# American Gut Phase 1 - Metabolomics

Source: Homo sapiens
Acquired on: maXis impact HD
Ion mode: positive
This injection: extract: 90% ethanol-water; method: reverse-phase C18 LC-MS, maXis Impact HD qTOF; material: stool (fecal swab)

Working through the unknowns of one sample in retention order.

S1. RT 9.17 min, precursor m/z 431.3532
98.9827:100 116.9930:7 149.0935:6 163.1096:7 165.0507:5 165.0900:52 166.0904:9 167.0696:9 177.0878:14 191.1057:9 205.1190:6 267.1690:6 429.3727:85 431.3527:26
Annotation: Best ion formula, uncertain: C28H47O3+. This scan alone may not settle the call. Much of the strong signal is not assigned to this ion.

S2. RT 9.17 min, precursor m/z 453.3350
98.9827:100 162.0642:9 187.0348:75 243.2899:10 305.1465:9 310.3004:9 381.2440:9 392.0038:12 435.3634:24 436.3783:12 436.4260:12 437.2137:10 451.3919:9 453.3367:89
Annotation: Ion formula C30H45O3+; adduct and structure open. This scan alone may not settle the call. Much of the strong signal is not assigned to this ion.

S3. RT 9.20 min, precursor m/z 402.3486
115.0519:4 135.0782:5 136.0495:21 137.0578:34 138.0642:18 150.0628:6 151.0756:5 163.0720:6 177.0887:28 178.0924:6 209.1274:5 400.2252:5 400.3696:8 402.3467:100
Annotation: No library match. Formula: undetermined.

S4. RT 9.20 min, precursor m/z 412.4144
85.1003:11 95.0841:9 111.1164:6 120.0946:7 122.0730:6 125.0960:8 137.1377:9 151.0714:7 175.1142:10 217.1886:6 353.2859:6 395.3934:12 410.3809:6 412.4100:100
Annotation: Best ion formula, uncertain: C26H54NO2+. This scan alone may not settle the call.

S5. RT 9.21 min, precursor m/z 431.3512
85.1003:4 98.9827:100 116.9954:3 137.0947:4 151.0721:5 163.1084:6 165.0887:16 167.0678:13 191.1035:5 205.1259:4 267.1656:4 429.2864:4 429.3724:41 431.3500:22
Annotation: Best ion formula, uncertain: C28H47O3+. This scan alone may not settle the call. Much of the strong signal is not assigned to this ion.

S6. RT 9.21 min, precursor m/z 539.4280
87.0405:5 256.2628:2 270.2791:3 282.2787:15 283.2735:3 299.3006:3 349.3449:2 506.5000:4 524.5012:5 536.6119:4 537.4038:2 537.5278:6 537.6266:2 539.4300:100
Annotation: Best ion formula, uncertain: C32H59O6+. This spectrum alone may not be enough to confirm it.

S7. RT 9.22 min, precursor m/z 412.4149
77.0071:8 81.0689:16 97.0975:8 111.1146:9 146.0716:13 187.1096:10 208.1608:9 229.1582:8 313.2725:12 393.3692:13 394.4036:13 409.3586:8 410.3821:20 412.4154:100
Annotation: Ion formula C26H54NO2+; adduct and structure open. This scan alone may not settle the call.

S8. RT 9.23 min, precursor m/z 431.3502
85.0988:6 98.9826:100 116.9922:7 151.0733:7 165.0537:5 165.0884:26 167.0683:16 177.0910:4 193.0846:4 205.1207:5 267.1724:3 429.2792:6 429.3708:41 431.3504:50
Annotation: Best ion formula, uncertain: C28H47O3+. This scan alone may not settle the call. Much of the strong signal is not assigned to this ion.

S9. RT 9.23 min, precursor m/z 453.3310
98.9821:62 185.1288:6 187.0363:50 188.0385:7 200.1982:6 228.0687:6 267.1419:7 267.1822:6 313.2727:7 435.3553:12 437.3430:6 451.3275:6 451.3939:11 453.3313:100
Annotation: Ion formula C30H45O3+; adduct and structure open. This scan alone may not settle the call.

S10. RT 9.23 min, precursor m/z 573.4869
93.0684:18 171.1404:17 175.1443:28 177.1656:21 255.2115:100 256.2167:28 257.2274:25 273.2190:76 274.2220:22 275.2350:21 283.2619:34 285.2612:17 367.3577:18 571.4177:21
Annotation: Best ion formula, uncertain: C37H65O4+.

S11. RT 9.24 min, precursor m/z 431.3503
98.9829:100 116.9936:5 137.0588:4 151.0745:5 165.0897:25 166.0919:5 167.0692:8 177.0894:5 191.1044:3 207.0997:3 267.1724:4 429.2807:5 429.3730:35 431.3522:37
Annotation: Best ion formula, uncertain: C28H47O3+. This scan alone may not settle the call. Much of the strong signal is not assigned to this ion.

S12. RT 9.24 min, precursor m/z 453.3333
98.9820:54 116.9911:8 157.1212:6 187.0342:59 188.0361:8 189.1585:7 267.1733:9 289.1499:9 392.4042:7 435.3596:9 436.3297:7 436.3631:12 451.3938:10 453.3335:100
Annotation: Ion formula C30H45O3+; adduct and structure open. This scan alone may not settle the call. Much of the strong signal is not assigned to this ion.

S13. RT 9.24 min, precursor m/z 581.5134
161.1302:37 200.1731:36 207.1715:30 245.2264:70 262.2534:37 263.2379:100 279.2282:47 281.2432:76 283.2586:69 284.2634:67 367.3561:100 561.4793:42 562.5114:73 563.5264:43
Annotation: Ion formula C36H69O5+; adduct and structure open. This scan alone may not settle the call.

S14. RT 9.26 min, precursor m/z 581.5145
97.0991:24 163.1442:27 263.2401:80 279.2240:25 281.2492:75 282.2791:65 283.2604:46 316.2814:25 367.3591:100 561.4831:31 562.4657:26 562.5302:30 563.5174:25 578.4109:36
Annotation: Ion formula C36H69O5+; adduct and structure open. This scan alone may not settle the call.

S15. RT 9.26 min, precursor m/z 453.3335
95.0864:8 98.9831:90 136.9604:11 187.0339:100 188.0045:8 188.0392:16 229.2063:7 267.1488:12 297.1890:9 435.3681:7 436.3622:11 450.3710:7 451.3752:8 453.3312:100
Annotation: Best ion formula, uncertain: C30H45O3+. This scan alone may not settle the call. Much of the strong signal is not assigned to this ion.

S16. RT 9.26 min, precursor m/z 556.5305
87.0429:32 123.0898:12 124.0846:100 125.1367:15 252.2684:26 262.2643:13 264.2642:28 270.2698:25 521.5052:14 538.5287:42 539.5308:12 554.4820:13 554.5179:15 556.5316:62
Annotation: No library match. Formula: undetermined. Low-mass fragments fit 87.0429 C4H7O2+.

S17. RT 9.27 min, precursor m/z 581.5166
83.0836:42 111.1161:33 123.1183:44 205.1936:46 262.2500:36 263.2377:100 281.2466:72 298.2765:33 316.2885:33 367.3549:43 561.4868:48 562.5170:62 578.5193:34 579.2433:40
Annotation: Best ion formula, uncertain: C36H69O5+. This scan alone may not settle the call.

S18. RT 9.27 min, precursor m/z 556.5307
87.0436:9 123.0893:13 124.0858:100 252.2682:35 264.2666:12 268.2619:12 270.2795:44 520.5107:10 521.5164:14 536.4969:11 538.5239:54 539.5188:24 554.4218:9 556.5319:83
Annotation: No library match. Formula: undetermined. Precursor loses 2 H2O to 520.5107. Low-mass fragments fit 87.0436 C4H7O2+.

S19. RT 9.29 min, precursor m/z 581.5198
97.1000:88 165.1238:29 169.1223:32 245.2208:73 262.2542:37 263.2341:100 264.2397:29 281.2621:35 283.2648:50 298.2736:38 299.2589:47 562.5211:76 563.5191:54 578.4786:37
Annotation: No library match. Formula: undetermined. Low-mass fragments fit 169.1223 C10H17O2+, 97.1000 C7H13+.

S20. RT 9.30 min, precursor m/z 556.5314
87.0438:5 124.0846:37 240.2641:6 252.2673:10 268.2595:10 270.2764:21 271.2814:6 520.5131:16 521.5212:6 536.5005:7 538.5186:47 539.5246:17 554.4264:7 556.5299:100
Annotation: Likely formula C34H69NO4 ([M+H]+, ion C34H70NO4+). Estimated probability 0.90.
Fragment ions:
- 556.5299: C34H70NO4+ precursor
- 538.5186: C34H68NO3+ (loss of H2O)
- 270.2764: C17H36NO+
- 268.2595: C17H34NO+
- 252.2673: C17H34N+
- 240.2641: C16H34N+
- 87.0438: C4H7O2+

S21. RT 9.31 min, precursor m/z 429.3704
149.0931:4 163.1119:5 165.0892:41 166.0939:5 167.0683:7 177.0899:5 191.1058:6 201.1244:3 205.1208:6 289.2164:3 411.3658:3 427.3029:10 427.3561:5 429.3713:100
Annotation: Best ion formula, uncertain: C29H49O2+. Likely class: Prenol lipids. Estimated probability 0.56.
Fragment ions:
- 429.3713: C29H49O2+ precursor
- 289.2164: C19H29O2+
- 205.1208: C13H17O2+
- 201.1244: C14H17O+
- 191.1058: C12H15O2+
- 177.0899: C11H13O2+
- 165.0892: C10H13O2+
- 163.1119: C11H15O+
- 149.0931: C10H13O+
Structure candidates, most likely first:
- CC(=CCCC(C)CCCC1(C)CCc2c(C)c(O)c(C)c(C)c2O1)CCCC(C)C as [M+H]+ (0.29)
- Tocopherylquinone, CC1=C(C)C(=O)C(CCC(C)(O)CCCC(C)CCCC(C)CCCC(C)C)=C(C)C1=O as [M+H-H2O]+ (0.05)
- C=C(C)C(CCC(C)CCCC(C)C)CCC1(C)CCc2c(C)c(O)c(C)c(C)c2O1 as [M+H]+ (0.04)
- none of these (0.62)

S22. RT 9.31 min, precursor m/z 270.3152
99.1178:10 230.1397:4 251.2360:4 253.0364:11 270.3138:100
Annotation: Best ion formula, uncertain: C18H40N+.

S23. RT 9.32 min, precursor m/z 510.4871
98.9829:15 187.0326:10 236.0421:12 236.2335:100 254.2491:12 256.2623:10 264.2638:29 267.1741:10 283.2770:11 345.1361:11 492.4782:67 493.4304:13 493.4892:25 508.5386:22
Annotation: Probably Cer 32:1;O2, C32H63NO3, as [M+H]+. Estimated probability 0.75.
Fragment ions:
- 492.4782: C32H62NO2+ (loss of H2O)
- 264.2638: C18H34N+
- 256.2623: C16H34NO+
- 236.2335: C16H30N+

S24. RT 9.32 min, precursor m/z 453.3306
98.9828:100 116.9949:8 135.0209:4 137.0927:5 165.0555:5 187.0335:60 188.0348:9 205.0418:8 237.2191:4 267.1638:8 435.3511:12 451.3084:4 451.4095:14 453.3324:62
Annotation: Best ion formula, uncertain: C30H45O3+. This scan alone may not settle the call. Much of the strong signal is not assigned to this ion.

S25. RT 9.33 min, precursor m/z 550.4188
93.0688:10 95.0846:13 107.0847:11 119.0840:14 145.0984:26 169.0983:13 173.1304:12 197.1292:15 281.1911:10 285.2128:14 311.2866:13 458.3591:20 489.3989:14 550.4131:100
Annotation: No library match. Tentative formulas, best first: C31H56N3O5+, score 0.09.

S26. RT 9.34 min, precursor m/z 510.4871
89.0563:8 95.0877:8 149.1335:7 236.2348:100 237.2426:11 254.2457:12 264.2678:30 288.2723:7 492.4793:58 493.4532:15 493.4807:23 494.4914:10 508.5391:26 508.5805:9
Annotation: Probably Cer 32:1;O2, C32H63NO3, as [M+H]+. Estimated probability 0.75.
Fragment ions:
- 493.4532: C32H61O3+ (loss of NH3)
- 264.2678: C18H34N+
- 254.2457: C16H32NO+
- 236.2348: C16H30N+

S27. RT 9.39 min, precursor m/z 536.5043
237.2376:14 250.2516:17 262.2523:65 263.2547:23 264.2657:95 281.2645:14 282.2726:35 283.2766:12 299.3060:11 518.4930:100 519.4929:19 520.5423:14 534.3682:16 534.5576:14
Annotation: Likely formula C34H65NO3 ([M+H]+, ion C34H66NO3+). Estimated probability 0.82.
Fragment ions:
- 518.4930: C34H64NO2+ (loss of H2O)
- 264.2657: C18H34N+
- 262.2523: C18H32N+
- 250.2516: C17H32N+

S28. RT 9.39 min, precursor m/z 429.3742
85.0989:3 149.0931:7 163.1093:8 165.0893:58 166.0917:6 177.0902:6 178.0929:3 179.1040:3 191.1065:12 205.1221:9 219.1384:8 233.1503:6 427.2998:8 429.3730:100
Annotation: Ion formula C29H49O2+; adduct and structure open. This scan alone may not settle the call. Estimated probability 0.93.
Fragment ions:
- 429.3730: C29H49O2+ precursor
- 233.1503: C15H21O2+
- 205.1221: C13H17O2+
- 191.1065: C12H15O2+
- 179.1040: C11H15O2+
- 177.0902: C11H13O2+
- 165.0893: C10H13O2+
- 163.1093: C11H15O+
- 149.0931: C10H13O+
- 85.0989: C6H13+
Structure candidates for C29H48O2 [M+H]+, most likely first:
- C=C(C)CCCC(C)CCCC(C)CCCC1(C)CCc2c(C)c(O)c(C)c(C)c2O1 (0.30)
- C=C(C)C(CCC(C)CCCC(C)C)CCC1(C)CCc2c(C)c(O)c(C)c(C)c2O1 (0.03)
- none of these (0.67)

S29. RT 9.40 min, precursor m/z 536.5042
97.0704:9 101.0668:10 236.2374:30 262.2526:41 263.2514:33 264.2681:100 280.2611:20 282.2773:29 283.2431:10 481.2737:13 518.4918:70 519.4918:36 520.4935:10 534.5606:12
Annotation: Probably Cer 34:2;O2, C34H65NO3, as [M+H]+. Estimated probability 0.75.
Fragment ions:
- 518.4918: C34H64NO2+ (loss of H2O)
- 282.2773: C18H36NO+
- 280.2611: C18H34NO+
- 264.2681: C18H34N+
- 262.2526: C18H32N+
- 236.2374: C16H30N+
